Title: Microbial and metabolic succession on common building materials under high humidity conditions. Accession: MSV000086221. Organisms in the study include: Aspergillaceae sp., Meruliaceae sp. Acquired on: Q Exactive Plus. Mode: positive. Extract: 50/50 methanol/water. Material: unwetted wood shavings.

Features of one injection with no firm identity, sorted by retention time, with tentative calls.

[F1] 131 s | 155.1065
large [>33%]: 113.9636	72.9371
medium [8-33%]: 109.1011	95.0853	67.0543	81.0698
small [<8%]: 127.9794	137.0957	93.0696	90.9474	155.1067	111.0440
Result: Likely formula C9H14O2 ([M+H]+, ion C9H15O2+). Some main peaks are unassigned, so the spectrum may be mixed.

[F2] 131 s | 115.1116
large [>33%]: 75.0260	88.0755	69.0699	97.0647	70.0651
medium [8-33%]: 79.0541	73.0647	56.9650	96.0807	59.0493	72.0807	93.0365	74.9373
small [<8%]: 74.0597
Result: Precursor loses C3H6 to 73.0647, C2H6O to 69.0699, C4H8 to 59.0493. Low-mass fragments fit 72.0807 C4H10N+, 70.0651 C4H8N+, 69.0699 C5H9+, 59.0493 C3H7O+. Often a marker: 70.0651 (proline immonium); isomers are possible. No confident formula. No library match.

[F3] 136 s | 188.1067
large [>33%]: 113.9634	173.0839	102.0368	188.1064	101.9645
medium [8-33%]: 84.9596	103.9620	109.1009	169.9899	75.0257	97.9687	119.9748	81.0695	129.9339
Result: Low-mass fragments fit 109.1009 C8H13+, 81.0695 C6H9+. No confident formula. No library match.

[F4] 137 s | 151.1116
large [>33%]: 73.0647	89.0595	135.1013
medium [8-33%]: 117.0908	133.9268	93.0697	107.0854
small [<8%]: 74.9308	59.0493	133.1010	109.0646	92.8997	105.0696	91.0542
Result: Composition C10H15O+; not identified further. Some main peaks are unassigned, so the spectrum may be mixed.

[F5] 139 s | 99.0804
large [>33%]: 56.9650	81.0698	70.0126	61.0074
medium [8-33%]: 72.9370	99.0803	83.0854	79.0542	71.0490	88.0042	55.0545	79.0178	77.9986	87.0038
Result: Likely formula C6H10O ([M+H]+, ion C6H11O+). Some main peaks are unassigned, so the spectrum may be mixed.

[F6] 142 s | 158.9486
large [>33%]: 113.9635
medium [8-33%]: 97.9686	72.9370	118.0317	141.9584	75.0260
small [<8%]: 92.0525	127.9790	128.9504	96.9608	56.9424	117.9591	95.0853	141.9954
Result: Reads as inorganic or metal-containing ion. (p = 0.80)

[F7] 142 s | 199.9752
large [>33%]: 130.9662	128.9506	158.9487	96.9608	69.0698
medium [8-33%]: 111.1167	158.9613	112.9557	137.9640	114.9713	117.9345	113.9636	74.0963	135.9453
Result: Reads as inorganic or metal-containing ion. (p = 0.80)

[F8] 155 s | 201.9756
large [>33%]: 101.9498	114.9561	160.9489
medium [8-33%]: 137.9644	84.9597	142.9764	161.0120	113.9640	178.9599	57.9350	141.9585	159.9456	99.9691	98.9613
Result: Reads as inorganic or metal-containing ion. (p = 0.80)

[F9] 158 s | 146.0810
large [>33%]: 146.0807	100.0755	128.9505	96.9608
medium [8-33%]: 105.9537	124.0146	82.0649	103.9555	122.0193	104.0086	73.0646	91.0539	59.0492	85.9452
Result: Likely formula C6H11NO3 ([M+H]+, ion C6H12NO3+).

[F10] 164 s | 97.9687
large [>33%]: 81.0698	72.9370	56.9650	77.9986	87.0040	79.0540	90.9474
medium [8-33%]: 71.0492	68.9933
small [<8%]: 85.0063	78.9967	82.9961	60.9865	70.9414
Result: No confident formula. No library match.

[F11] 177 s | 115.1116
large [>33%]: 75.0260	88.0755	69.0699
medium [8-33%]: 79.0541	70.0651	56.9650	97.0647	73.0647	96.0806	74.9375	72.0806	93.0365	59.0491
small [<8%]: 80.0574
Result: Precursor loses C3H6 to 73.0647, C2H6O to 69.0699. Low-mass fragments fit 72.0806 C4H10N+, 70.0651 C4H8N+, 69.0699 C5H9+, 59.0491 C3H7O+. Often a marker: 70.0651 (proline immonium); isomers are possible. No confident formula. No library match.

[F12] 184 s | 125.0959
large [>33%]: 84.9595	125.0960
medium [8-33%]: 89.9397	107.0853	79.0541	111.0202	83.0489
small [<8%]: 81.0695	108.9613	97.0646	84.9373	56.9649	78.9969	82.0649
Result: Composition C8H13O+; not identified further. Some main peaks are unassigned, so the spectrum may be mixed.

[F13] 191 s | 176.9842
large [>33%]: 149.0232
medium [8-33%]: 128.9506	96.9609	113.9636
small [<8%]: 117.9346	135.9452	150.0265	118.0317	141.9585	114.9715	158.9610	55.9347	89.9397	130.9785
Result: Reads as inorganic or metal-containing ion. (p = 0.80)

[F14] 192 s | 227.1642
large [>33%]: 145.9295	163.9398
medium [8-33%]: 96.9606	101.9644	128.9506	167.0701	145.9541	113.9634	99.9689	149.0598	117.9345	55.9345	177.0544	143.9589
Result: Reads as inorganic or metal-containing ion. (p = 0.80)

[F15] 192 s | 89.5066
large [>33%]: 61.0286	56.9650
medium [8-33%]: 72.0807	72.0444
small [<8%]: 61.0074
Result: No confident formula. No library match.

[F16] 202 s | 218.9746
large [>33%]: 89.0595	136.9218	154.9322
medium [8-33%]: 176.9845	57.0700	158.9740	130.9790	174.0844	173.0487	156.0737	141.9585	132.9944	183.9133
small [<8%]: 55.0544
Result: No confident formula. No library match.

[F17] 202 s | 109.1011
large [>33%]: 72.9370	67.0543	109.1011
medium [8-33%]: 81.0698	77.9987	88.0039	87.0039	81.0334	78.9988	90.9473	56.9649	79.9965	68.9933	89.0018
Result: Best ion formula, uncertain: C8H13+. Some main peaks are unassigned, so the spectrum may be mixed.

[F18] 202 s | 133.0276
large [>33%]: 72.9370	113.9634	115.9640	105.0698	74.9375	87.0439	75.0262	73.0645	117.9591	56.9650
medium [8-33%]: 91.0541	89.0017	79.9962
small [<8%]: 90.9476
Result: No confident formula. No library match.

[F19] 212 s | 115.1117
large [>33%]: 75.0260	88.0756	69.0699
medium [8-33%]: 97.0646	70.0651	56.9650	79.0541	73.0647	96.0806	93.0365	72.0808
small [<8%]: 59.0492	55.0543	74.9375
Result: Precursor loses C3H6 to 73.0647, C2H6O to 69.0699. Low-mass fragments fit 72.0808 C4H10N+, 70.0651 C4H8N+, 69.0699 C5H9+, 59.0492 C3H7O+, 55.0543 C4H7+. Often a marker: 70.0651 (proline immonium); isomers are possible. No confident formula. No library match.

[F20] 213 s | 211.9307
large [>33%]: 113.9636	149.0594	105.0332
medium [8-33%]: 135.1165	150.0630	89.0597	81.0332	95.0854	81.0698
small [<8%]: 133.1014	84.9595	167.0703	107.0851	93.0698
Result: No confident formula. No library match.

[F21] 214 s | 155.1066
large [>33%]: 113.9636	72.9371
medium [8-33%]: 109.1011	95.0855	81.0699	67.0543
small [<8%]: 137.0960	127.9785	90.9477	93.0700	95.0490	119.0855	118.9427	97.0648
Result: Likely formula C9H14O2 ([M+H]+, ion C9H15O2+). Some main peaks are unassigned, so the spectrum may be mixed.

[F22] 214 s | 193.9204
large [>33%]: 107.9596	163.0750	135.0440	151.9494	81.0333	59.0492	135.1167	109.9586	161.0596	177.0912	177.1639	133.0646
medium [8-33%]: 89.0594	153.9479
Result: No confident formula. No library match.

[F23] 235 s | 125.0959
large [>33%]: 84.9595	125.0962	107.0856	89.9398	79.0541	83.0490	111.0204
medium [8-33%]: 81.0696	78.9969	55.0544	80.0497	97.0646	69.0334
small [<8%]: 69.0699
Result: Composition C8H13O+; not identified further.

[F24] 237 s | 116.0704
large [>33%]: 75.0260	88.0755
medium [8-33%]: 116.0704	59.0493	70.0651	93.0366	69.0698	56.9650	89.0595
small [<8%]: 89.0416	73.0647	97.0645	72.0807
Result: Likely formula C5H9NO2 ([M+H]+, ion C5H10NO2+). Some main peaks are unassigned, so the spectrum may be mixed.

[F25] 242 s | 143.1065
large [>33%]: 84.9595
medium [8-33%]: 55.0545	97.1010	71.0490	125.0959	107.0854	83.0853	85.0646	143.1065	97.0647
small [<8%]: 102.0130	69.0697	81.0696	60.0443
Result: Likely formula C8H14O2 ([M+H]+, ion C8H15O2+). (p = 0.91).
Assigned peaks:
55.0545: C4H7+ (C4H8O2 lost)
69.0697: C5H9+ (C3H6O2 lost)
71.0490: C4H7O+ (C4H8O lost)
81.0696: C6H9+ (C2H6O2 lost)
83.0853: C6H11+ (C2H4O2 lost)
85.0646: C5H9O+ (C3H6O lost)
97.0647: C6H9O+ (C2H6O lost)
97.1010: C7H13+ (CH2O2 lost)
107.0854: C8H11+ (2 H2O lost)
125.0959: C8H13O+ (H2O lost)
143.1065: C8H15O2+ (precursor)

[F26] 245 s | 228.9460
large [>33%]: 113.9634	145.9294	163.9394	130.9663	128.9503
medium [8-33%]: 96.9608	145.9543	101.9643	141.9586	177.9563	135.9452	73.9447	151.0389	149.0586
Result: Reads as inorganic or metal-containing ion. (p = 0.80)

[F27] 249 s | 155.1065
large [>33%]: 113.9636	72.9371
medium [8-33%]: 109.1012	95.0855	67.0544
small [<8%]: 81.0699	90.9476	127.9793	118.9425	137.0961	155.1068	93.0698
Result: Likely formula C9H14O2 ([M+H]+, ion C9H15O2+). Some main peaks are unassigned, so the spectrum may be mixed.

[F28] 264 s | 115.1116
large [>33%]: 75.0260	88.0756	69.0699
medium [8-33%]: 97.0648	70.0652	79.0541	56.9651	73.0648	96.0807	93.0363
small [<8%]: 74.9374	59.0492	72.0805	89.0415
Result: Precursor loses C3H6 to 73.0648, C2H6O to 69.0699. Low-mass fragments fit 72.0805 C4H10N+, 70.0652 C4H8N+, 69.0699 C5H9+, 59.0492 C3H7O+. Often a marker: 70.0652 (proline immonium); isomers are possible. No confident formula. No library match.

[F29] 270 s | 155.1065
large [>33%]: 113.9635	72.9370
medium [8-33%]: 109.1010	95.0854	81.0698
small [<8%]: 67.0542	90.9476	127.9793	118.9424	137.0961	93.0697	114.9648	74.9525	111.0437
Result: Likely formula C9H14O2 ([M+H]+, ion C9H15O2+). Some main peaks are unassigned, so the spectrum may be mixed.
